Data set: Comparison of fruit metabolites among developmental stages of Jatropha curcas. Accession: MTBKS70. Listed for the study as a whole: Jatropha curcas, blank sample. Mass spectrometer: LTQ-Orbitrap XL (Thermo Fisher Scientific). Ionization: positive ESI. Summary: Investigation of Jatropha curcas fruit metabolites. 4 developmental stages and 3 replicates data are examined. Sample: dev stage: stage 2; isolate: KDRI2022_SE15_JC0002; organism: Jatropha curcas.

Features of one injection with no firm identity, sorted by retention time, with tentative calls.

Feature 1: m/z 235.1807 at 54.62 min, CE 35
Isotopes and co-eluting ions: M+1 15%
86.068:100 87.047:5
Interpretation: Ion formula probably C14H23N2O+. This scan alone may not settle the call. Some main peaks are unassigned, so the spectrum may be mixed.

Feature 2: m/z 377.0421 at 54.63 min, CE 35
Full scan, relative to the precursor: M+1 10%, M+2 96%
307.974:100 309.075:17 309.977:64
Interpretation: Likely inorganic or metal-containing ion. Estimated probability 0.80.

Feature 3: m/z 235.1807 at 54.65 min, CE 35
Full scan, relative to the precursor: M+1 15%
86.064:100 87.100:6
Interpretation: Ion formula probably C14H23N2O+. Some main peaks are unassigned, so the spectrum may be mixed.

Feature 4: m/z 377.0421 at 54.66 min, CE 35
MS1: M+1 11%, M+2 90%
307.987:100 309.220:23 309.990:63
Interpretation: Likely inorganic or metal-containing ion. This scan alone may not settle the call. Estimated probability 0.78.

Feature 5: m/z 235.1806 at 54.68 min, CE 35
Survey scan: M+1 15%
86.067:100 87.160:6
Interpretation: Ion formula probably C14H23N2O+. This scan alone may not settle the call. Some main peaks are unassigned, so the spectrum may be mixed.

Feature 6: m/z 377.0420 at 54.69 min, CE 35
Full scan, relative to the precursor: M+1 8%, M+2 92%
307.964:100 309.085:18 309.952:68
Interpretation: Likely inorganic or metal-containing ion. Estimated probability 0.80.

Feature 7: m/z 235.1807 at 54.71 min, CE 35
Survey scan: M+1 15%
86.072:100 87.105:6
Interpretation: Ion formula probably C14H23N2O+. Estimated probability 0.61.

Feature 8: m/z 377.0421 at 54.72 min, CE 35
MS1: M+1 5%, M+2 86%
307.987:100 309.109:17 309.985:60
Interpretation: Likely inorganic or metal-containing ion. This scan alone may not settle the call. Estimated probability 0.78.

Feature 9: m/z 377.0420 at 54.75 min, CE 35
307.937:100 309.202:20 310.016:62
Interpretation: Likely inorganic or metal-containing ion. This scan alone may not settle the call. Estimated probability 0.78.

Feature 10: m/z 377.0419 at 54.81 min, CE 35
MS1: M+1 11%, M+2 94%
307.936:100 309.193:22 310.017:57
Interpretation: Likely inorganic or metal-containing ion. This scan alone may not settle the call. Estimated probability 0.78.

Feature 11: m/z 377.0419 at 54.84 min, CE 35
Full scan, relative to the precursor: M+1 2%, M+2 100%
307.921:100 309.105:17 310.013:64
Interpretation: Likely inorganic or metal-containing ion. This scan alone may not settle the call. Estimated probability 0.78.

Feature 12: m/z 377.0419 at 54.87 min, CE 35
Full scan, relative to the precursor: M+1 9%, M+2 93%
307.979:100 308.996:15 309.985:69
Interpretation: Likely inorganic or metal-containing ion. Estimated probability 0.80.

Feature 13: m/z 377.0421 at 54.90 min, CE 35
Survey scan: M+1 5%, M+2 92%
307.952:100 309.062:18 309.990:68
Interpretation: Likely inorganic or metal-containing ion. This scan alone may not settle the call. Estimated probability 0.78.

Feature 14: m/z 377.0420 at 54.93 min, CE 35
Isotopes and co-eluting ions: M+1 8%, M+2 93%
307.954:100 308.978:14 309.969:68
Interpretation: Likely inorganic or metal-containing ion. Estimated probability 0.80.

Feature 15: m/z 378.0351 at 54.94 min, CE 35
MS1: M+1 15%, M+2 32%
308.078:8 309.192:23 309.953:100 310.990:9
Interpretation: Likely inorganic or metal-containing ion. This scan alone may not settle the call. Estimated probability 0.78.

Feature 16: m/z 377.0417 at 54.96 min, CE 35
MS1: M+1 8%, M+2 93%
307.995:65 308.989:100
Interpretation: Likely inorganic or metal-containing ion. This scan alone may not settle the call. Estimated probability 0.78.
